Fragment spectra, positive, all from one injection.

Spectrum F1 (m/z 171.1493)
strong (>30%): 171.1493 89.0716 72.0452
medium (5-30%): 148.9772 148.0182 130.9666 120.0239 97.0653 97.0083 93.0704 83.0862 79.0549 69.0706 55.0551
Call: Likely formula C9H18N2O ([M+H]+, ion C9H19N2O+). tR 119 s.
Peaks:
  55.0551 C4H7+
  69.0706 C5H9+
  72.0452 C3H6NO+ (C6H13N lost)
  79.0549 C6H7+ (C3H12N2O lost)
  83.0862 C6H11+ (C3H8N2O lost)
  89.0716 C3H9N2O+ (C6H10 lost)
  93.0704 C7H9+ (C2H10N2O lost)
  97.0653 C6H9O+ (C3H10N2 lost)
  171.1493 C9H19N2O+ precursor
Chance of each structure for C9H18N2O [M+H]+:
  3-Cyclohexyl-1,1-dimethylurea, CN(C)C(=O)NC1CCCCC1: 37%
  something else: 63%

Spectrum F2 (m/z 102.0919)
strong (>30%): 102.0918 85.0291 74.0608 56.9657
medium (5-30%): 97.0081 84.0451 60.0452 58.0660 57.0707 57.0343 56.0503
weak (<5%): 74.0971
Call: Best ion formula, uncertain: C5H12NO+. tR 117 s.

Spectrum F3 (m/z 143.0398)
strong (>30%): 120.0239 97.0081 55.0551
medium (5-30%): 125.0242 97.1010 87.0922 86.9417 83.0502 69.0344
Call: No confident match or formula. tR 119 s.

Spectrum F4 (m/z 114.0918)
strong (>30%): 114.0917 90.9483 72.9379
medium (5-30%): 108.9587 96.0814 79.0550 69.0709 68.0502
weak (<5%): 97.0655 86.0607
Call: Likely formula C6H11NO ([M+H]+, ion C6H12NO+). tR 117 s.

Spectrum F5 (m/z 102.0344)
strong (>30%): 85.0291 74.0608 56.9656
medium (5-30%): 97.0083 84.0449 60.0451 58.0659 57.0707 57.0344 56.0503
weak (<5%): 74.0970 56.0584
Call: No annotation. tR 117 s.

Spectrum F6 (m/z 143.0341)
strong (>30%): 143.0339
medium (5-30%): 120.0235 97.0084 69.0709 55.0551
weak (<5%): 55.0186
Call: Unassigned. tR 120 s.

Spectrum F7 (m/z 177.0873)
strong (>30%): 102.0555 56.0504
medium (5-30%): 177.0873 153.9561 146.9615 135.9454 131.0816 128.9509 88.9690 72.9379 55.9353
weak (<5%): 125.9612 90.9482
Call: Likely Ethylenediaminediacetic acid, O=C(O)CNCCNCC(=O)O (C6H12N2O4, [M+H]+). tR 117 s.
Peaks:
  56.0504 C3H6N+
  102.0555 C4H8NO2+ (*CCNCC(=O)O)
  131.0816 C5H11N2O2+ (CH2O2 lost)
  177.0873 C6H13N2O4+ precursor
Chance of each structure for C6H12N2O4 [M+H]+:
  Ethylenediaminediacetic acid, O=C(O)CNCCNCC(=O)O: 70%
  2-amino-4-(2-aminoacetyl)oxybutanoic acid, NCC(=O)OCCC(N)C(=O)O: 5%
  something else: 25%

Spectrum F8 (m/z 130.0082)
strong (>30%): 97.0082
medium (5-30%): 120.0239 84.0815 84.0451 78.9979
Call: Likely aluminium adduct ion: AlC3H5NO3+. tR 118 s.

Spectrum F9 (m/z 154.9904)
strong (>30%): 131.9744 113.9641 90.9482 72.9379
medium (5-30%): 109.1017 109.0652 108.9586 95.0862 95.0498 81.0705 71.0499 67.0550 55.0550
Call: Likely iron adduct ion: FeC4H7N2O+. tR 119 s.

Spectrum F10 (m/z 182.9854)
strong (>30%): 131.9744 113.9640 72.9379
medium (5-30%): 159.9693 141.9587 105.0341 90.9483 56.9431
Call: Reads as inorganic or metal-containing ion. tR 118 s.

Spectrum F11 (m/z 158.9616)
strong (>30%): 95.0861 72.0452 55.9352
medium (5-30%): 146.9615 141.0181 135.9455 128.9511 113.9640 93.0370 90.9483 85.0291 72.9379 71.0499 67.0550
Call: Likely iron adduct ion: FeC3H5NO3+. tR 120 s.

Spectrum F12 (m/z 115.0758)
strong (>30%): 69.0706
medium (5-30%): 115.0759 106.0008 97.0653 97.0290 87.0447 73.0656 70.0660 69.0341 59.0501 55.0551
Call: Precursor loses H2O to 97.0653, C2H2O to 73.0656, CH2O2 to 69.0706, C2H4O2 to 55.0551. tR 120 s.

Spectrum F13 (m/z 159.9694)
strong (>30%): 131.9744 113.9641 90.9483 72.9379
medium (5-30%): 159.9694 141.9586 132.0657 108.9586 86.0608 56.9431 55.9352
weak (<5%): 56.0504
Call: Reads as inorganic or metal-containing ion. tR 118 s.

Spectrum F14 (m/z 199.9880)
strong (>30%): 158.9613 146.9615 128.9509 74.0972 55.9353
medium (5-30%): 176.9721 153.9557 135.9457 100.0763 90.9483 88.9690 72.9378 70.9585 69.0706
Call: Reads as inorganic or metal-containing ion. tR 120 s.

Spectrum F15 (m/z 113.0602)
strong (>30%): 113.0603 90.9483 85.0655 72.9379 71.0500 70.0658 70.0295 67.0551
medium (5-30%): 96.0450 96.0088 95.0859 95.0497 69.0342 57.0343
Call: Precursor loses H2O to 95.0497, CO to 85.0655, C2H2O to 71.0500, CH2O2 to 67.0551. tR 117 s.

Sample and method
Instrument: Q Exactive
Preparation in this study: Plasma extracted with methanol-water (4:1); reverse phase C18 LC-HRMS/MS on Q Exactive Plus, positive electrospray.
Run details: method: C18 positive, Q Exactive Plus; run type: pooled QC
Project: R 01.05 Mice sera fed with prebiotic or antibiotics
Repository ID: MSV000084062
